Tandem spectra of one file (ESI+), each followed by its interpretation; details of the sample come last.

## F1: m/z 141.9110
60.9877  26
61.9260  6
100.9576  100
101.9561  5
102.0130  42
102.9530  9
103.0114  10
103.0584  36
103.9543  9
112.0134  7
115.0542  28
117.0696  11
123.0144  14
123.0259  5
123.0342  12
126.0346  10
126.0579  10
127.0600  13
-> Likely inorganic or metal-containing ion. A better scan would help confirm this. RT = 98 s

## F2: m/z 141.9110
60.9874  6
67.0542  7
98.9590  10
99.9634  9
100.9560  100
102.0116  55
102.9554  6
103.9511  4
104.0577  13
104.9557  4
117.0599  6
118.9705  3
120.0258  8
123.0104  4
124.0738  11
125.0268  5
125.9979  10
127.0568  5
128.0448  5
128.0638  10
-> Likely inorganic or metal-containing ion. A better scan would help confirm this. RT = 99 s

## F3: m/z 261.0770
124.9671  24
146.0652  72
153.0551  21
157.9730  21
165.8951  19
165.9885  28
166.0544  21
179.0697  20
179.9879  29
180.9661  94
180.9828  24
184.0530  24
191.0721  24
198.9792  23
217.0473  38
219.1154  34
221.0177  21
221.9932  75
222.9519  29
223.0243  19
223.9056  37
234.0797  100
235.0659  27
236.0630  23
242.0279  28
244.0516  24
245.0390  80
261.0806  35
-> Mass differences fit NH3 to 244.0516. Small ions: 153.0551 C8H9O3+. RT = 97 s

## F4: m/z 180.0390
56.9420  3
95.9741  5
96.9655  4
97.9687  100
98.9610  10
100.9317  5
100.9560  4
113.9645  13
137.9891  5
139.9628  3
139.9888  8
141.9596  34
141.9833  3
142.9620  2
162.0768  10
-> Likely inorganic or metal-containing ion. RT = 96 s

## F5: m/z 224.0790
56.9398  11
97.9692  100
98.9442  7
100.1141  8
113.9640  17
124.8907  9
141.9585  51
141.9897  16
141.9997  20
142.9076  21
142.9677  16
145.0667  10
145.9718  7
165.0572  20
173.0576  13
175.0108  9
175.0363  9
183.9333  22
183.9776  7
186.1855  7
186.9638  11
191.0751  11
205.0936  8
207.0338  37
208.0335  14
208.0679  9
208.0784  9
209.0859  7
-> Likely inorganic or metal-containing ion. A better scan would help confirm this. RT = 94 s

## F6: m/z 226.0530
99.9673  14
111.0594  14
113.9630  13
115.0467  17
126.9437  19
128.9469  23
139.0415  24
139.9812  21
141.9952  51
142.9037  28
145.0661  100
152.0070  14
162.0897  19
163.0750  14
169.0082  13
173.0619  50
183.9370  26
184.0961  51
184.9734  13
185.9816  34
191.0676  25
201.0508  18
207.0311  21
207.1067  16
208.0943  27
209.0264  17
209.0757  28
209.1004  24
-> Mass differences fit NH3 to 209.0264. RT = 100 s

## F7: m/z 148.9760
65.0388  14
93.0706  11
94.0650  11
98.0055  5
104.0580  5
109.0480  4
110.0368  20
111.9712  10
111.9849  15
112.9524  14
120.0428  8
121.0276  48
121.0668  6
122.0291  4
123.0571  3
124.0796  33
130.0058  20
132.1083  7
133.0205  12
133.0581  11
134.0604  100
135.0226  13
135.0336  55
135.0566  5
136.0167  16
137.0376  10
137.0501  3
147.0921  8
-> No confident match or formula. RT = 94 s

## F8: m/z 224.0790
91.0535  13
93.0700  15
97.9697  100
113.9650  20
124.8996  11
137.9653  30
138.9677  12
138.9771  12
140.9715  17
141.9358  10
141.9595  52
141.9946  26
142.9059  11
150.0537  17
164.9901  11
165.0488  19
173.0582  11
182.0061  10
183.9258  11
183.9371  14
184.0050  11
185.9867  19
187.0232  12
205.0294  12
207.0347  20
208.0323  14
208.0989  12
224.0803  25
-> Likely inorganic or metal-containing ion. A better scan would help confirm this. RT = 95 s

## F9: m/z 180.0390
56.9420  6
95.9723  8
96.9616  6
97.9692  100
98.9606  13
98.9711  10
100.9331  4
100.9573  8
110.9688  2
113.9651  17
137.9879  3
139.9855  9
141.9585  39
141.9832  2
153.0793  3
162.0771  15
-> Likely inorganic or metal-containing ion. RT = 95 s

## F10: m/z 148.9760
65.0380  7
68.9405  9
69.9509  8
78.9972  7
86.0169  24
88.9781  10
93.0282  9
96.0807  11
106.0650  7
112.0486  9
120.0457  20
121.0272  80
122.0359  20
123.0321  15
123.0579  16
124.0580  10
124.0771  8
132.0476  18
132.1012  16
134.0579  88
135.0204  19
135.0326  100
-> No confident match or formula. RT = 95 s

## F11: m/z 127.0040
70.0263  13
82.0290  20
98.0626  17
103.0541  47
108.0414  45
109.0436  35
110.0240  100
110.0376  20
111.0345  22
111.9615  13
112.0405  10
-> No confident match or formula. RT = 101 s

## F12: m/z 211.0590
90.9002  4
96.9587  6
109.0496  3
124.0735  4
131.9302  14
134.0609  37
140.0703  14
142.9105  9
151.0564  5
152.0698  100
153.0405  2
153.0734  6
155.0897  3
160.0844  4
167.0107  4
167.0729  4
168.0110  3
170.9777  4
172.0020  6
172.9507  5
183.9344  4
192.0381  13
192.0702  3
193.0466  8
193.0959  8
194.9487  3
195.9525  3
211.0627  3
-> Formula candidates: C9H8N4NaO+, score 0.15. RT = 94 s

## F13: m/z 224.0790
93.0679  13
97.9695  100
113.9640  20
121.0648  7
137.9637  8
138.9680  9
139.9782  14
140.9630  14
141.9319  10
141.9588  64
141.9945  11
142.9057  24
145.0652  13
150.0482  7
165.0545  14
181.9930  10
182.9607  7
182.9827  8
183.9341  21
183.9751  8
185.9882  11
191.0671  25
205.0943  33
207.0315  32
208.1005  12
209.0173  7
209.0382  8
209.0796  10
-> Likely inorganic or metal-containing ion. A better scan would help confirm this. RT = 97 s

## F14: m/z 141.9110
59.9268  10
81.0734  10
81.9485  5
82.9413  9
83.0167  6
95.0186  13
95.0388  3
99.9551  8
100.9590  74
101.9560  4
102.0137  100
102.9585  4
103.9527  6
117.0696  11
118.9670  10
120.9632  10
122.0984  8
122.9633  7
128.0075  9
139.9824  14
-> Likely inorganic or metal-containing ion. A better scan would help confirm this. RT = 100 s

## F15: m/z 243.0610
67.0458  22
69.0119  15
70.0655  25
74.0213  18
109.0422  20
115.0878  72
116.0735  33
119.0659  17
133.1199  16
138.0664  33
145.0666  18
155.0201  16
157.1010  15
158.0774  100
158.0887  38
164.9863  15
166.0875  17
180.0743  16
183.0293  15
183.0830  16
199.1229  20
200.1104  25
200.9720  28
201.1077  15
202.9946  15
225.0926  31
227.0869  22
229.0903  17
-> Small ions: 138.0664 C6H8N3O+, 70.0655 C4H8N+. Possible markers: 70.0655 (proline immonium). RT = 94 s

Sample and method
Species: Lecanicillium psalliotae
MS platform: Xevo TQ MS
Study design: Pure cultures of the hyperparasitic fungus Lecanicillium psalliotae were grown on different solid substrates (oats, brown rice, white rice, coffee) to compare their metabolite profiles. Runs include blanks and a pooled QC.
Medium: oats
Strain: H35
Data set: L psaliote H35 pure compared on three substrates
